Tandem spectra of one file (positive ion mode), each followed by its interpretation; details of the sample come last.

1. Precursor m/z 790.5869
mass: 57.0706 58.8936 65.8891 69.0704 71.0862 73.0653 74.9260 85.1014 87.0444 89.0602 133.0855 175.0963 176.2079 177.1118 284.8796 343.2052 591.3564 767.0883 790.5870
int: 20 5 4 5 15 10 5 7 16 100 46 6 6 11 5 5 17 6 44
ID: C39H84NO14+; most likely C39H80O14 as [M+NH4]+. No structure assigned. Likely class: Organooxygen compounds. Confidence 0.86. Retention 5.6 min.
Peak assignments: 57.0706 = C4H9+; 69.0704 = C5H9+; 71.0862 = C5H11+; 73.0653 = C4H9O+; 85.1014 = C6H13+; 87.0444 = C4H7O2+; 89.0602 = C4H9O2+; 133.0855 = C6H13O3+; 175.0963 = C8H15O4+; 177.1118 = C8H17O4+; 343.2052 = C25H27O+; 790.5870 = C39H84NO14+ precursor
Possible structures for C39H80O14 [M+NH4]+ (probability): 0.26 CCCCCCCCCCCCCOCCOCCOCCOCCOCCOCCOCCOCCOCCOCCOCCOCCOCCO; 0.05 CC(C)CCCCCCCCCCOCCOCCOCCOCCOCCOCCOCCOCCOCCOCCOCCOCCOCCO; 0.69 none of these

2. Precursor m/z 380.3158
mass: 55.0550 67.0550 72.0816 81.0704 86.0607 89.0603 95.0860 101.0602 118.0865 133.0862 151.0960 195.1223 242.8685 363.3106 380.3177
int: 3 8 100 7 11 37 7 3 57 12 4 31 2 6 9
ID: C23H42NO3+; most likely C23H41NO3 as [M+H]+. No structure assigned. Likely class: Carboxylic acids and derivatives. Confidence 0.98. Retention 5.7 min.
Peak assignments: 67.0550 = C5H7+; 72.0816 = C4H10N+; 81.0704 = C6H9+; 86.0607 = C4H8NO+; 95.0860 = C7H11+; 118.0865 = C5H12NO2+; 380.3177 = C23H42NO3+ precursor

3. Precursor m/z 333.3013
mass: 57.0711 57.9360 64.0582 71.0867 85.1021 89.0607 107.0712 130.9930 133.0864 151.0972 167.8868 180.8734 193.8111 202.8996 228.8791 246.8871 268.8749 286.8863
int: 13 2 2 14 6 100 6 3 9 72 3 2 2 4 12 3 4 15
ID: Ion formula probably C19H41O4+. A better scan would help confirm this. Confidence 0.65. Retention 5.7 min.
Peak assignments: 85.1021 = C6H13+; 107.0712 = C4H11O3+; 151.0972 = C6H15O4+
Possible structures for C19H40O4 [M+H]+ (probability): 0.43 2-[2-(2-tridecoxyethoxy)ethoxy]ethanol, CCCCCCCCCCCCCOCCOCCOCCO; 0.57 none of these

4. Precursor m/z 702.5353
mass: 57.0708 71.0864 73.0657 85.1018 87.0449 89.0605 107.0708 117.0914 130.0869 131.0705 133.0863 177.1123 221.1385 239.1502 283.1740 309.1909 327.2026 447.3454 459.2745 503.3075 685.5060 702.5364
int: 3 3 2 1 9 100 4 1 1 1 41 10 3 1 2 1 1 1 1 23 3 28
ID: Ion formula probably C35H76NO12+. Confidence 0.58. Retention 5.6 min.
Peak assignments: 87.0449 = C4H7O2+; 89.0605 = C4H9O2+; 133.0863 = C6H13O3+; 177.1123 = C8H17O4+; 503.3075 = C22H47O12+; 702.5364 = C35H76NO12+ precursor
Possible structures for C35H72O12 [M+NH4]+ (probability): 0.41 CCCCCCCCCCCCCOCCOCCOCCOCCOCCOCCOCCOCCOCCOCCOCCO; 0.59 none of these

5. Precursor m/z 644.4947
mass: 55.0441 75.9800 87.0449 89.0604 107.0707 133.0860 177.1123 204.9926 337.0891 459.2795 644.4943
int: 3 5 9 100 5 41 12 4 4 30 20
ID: C32H70NO11+; most likely C32H66O11 as [M+NH4]+. No structure assigned. Likely class: Organooxygen compounds. Confidence 0.89. Retention 5.7 min.
Peak assignments: 87.0449 = C4H7O2+; 89.0604 = C4H9O2+; 107.0707 = C4H11O3+; 133.0860 = C6H13O3+; 177.1123 = C8H17O4+; 459.2795 = C20H43O11+; 644.4943 = C32H70NO11+ precursor
Possible structures for C32H66O11 [M+NH4]+ (probability): 0.37 CCCCCCCCCCCCOCCOCCOCCOCCOCCOCCOCCOCCOCCOCCO; 0.06 CC(C)CC(C)CC(CC(C)C)OCCOCCOCCOCCOCCOCCOCCOCCOCCOCCO; 0.04 CCCCCCCCCCC(C)OCCOCCOCCOCCOCCOCCOCCOCCOCCOCCO (in silico); 0.53 none of these

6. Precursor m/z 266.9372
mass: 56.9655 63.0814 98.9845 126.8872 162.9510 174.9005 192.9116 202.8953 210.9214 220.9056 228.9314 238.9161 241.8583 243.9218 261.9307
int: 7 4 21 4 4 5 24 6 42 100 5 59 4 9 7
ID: Reads as inorganic or metal-containing ion. Confidence 0.80. Retention 5.6 min.

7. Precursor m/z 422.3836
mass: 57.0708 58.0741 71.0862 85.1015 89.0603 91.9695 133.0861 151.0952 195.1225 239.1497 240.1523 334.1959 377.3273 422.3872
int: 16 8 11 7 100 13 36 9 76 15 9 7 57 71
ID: C23H52NO5+; most likely C23H48O5 as [M+NH4]+. No structure assigned. A better scan would help confirm this. Confidence 0.86. Retention 5.7 min.
Peak assignments: 57.0708 = C4H9+; 71.0862 = C5H11+; 85.1015 = C6H13+; 195.1225 = C8H19O5+; 377.3273 = C21H45O5+ (loss of C2H7N); 422.3872 = C23H52NO5+ precursor
Possible structures for C23H48O5 [M+NH4]+ (probability): 0.39 2-[2-[2-(2-pentadecoxyethoxy)ethoxy]ethoxy]ethanol, CCCCCCCCCCCCCCCOCCOCCOCCOCCO; 0.61 none of these

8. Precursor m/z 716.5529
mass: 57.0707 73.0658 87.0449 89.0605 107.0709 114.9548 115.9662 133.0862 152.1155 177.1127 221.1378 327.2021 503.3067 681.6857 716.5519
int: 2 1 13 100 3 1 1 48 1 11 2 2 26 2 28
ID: C36H78NO12+; most likely C36H74O12 as [M+NH4]+. No structure assigned. Likely class: Organooxygen compounds. Confidence 0.77. Retention 5.8 min.
Peak assignments: 87.0449 = C4H7O2+; 89.0605 = C4H9O2+; 133.0862 = C6H13O3+; 177.1127 = C8H17O4+; 503.3067 = C22H47O12+; 716.5519 = C36H78NO12+ precursor
Possible structures for C36H74O12 [M+NH4]+ (probability): 0.46 CCCCCCCCCCCCCCOCCOCCOCCOCCOCCOCCOCCOCCOCCOCCOCCO; 0.54 none of these

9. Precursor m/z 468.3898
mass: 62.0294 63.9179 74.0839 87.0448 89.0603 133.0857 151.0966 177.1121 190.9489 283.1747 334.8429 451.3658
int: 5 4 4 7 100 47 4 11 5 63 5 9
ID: C24H54NO7+; most likely C24H50O7 as [M+NH4]+. No structure assigned. Likely class: Organooxygen compounds. Confidence 0.83. Retention 5.8 min.
Peak assignments: 87.0448 = C4H7O2+; 151.0966 = C6H15O4+; 283.1747 = C12H27O7+
Possible structures for C24H50O7 [M+NH4]+ (probability): 0.38 Hexaethylene glycol monododecyl ether, CCCCCCCCCCCCOCCOCCOCCOCCOCCOCCO; 0.05 CCCCCCCCCCC(C)OCCOCCOCCOCCOCCOCCO (in silico); 0.57 none of these

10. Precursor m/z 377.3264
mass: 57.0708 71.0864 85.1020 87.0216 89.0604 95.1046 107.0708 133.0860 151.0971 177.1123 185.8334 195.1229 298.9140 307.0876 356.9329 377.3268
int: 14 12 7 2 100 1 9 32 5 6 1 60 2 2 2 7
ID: [M+H]+ of C21H44O5; a weak lead is 2-[2-[2-(2-tridecoxyethoxy)ethoxy]ethoxy]ethanol, CCCCCCCCCCCCCOCCOCCOCCOCCO or something close to it. Likely class: Organooxygen compounds. Confidence 0.58. Retention 5.7 min.
Peak assignments: 57.0708 = C4H9+; 71.0864 = C5H11+; 85.1020 = C6H13+; 107.0708 = C4H11O3+; 151.0971 = C6H15O4+; 195.1229 = C8H19O5+; 377.3268 = C21H45O5+ precursor
Possible structures for C21H44O5 [M+H]+ (probability): 0.58 2-[2-[2-(2-tridecoxyethoxy)ethoxy]ethoxy]ethanol, CCCCCCCCCCCCCOCCOCCOCCOCCO; 0.42 none of these

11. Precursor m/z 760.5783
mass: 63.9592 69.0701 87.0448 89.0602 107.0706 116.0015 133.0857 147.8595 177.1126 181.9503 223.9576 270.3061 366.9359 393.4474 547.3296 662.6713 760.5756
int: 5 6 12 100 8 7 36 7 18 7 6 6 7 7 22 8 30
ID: C38H82NO13+; most likely C38H78O13 as [M+NH4]+. No structure assigned. Likely class: Organooxygen compounds. Confidence 0.77. Retention 5.8 min.
Peak assignments: 69.0701 = C5H9+; 87.0448 = C4H7O2+; 89.0602 = C4H9O2+; 107.0706 = C4H11O3+; 133.0857 = C6H13O3+; 177.1126 = C8H17O4+; 393.4474 = C28H57+; 760.5756 = C38H82NO13+ precursor
Possible structures for C38H78O13 [M+NH4]+ (probability): 0.36 CCCCCCCCCCCCCCOCCOCCOCCOCCOCCOCCOCCOCCOCCOCCOCCOCCO; 0.03 CCCCCCCCCCCCC(C)OCCOCCOCCOCCOCCOCCOCCOCCOCCOCCOCCOCCO (in silico); 0.61 none of these

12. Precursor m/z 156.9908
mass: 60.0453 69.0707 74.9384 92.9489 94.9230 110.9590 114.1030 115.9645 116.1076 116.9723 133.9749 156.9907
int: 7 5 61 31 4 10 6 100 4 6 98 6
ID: Reads as inorganic or metal-containing ion. Confidence 0.80. Retention 5.8 min.

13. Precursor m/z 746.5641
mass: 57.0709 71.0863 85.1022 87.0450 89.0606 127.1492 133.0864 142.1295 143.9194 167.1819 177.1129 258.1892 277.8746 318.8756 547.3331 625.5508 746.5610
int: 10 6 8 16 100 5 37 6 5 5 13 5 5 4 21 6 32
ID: Ion formula probably C37H80NO13+. Likely class: Organooxygen compounds. Confidence 0.66. Retention 5.6 min.
Peak assignments: 57.0709 = C4H9+; 71.0863 = C5H11+; 85.1022 = C6H13+; 87.0450 = C4H7O2+; 89.0606 = C4H9O2+; 127.1492 = C9H19+; 133.0864 = C6H13O3+; 177.1129 = C8H17O4+; 547.3331 = C24H51O13+; 746.5610 = C37H80NO13+ precursor
Possible structures for C37H76O13 [M+NH4]+ (probability): 0.16 CCCCCCCCCCCCCOCCOCCOCCOCCOCCOCCOCCOCCOCCOCCOCCOCCO; 0.06 CCCCCCCCCCCC(C)OCCOCCOCCOCCOCCOCCOCCOCCOCCOCCOCCOCCO (in silico); 0.78 none of these

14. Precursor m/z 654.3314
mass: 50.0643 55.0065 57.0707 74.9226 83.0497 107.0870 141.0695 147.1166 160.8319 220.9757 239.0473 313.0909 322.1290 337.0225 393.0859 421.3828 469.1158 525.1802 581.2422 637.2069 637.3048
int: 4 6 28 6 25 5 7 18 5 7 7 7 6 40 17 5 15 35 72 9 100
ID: [M+NH4]+ of C33H50O8P2; best candidate, uncertain: CC(C)(C)c1ccc(OP2(=O)OCC3(CO2)COP(=O)(Oc2ccc(C(C)(C)C)cc2C(C)(C)C)OC3)c(C(C)(C)C)c1. Confidence 0.64. Retention 5.9 min.
Peak assignments: 57.0707 = C4H9+; 83.0497 = C5H7O+; 141.0695 = C11H9+; 147.1166 = C11H15+; 239.0473 = C11H12O4P+; 393.0859 = C15H23O8P2+; 421.3828 = C31H49+; 525.1802 = C25H35O8P2+; 581.2422 = C29H43O8P2+ (loss of C4H11N); 637.3048 = C33H51O8P2+ (loss of NH3)
Possible structures for C33H50O8P2 [M+NH4]+ (probability): 0.64 CC(C)(C)c1ccc(OP2(=O)OCC3(CO2)COP(=O)(Oc2ccc(C(C)(C)C)cc2C(C)(C)C)OC3)c(C(C)(C)C)c1; 0.36 none of these

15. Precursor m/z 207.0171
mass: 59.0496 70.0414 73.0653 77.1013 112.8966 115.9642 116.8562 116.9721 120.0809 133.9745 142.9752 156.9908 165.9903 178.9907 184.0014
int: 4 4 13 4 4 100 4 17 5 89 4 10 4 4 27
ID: Reads as inorganic or metal-containing ion. Confidence 0.80. Retention 5.6 min.

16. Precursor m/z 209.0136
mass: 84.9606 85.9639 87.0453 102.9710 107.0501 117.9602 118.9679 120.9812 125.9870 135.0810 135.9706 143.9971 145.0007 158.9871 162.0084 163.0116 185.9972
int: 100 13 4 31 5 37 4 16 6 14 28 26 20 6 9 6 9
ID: Reads as inorganic or metal-containing ion. Confidence 0.80. Retention 5.8 min.

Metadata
Sample origin: Solanum tuberosum
MS platform: Orbitrap
Extract: methanol with 1% acetic acid
Material: tuber skin (periderm)
Keywords: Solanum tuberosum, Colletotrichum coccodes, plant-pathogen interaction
